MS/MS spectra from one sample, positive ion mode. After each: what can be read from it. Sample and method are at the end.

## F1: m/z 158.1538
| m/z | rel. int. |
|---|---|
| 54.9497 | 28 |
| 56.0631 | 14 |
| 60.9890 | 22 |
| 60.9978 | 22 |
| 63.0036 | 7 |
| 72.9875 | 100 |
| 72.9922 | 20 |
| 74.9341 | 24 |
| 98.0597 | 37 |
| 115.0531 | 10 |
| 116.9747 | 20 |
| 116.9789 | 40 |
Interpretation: Ion formula probably C9H20NO+. Some main peaks are unassigned, so the spectrum may be mixed. Eluted at 1211 s.

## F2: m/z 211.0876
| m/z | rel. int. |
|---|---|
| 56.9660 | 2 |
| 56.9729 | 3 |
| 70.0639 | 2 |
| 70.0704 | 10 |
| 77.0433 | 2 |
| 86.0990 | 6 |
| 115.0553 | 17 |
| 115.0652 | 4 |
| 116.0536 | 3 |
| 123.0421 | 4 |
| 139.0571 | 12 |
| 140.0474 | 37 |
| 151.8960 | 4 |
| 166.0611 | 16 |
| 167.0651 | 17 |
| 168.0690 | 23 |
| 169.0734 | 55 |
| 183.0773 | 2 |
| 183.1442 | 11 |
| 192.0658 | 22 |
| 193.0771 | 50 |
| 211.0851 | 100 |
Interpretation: Ion formula probably C13H11N2O+. This scan alone may not settle the call. Eluted at 1212 s.

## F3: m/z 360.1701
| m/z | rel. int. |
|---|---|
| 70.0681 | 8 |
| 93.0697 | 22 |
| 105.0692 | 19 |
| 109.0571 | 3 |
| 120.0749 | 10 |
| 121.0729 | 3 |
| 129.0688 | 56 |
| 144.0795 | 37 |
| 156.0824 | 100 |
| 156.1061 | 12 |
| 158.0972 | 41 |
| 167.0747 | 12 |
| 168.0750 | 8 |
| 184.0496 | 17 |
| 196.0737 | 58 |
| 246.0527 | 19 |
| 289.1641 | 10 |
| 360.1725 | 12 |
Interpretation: Ion formula C22H22N3O2+; adduct and structure open. This scan alone may not settle the call. Eluted at 1212 s.

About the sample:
Source given for the study: vinegar
Mass spectrometer: Agilent 5977B,  TripleTOF5600
Run details: material: commercial vinegar
Study: Comprehensive Metabolomic Comparison of Five Cereal Vinegars Using Non-Targeted and Chemical Isotope Labeling LC-MS Analysis
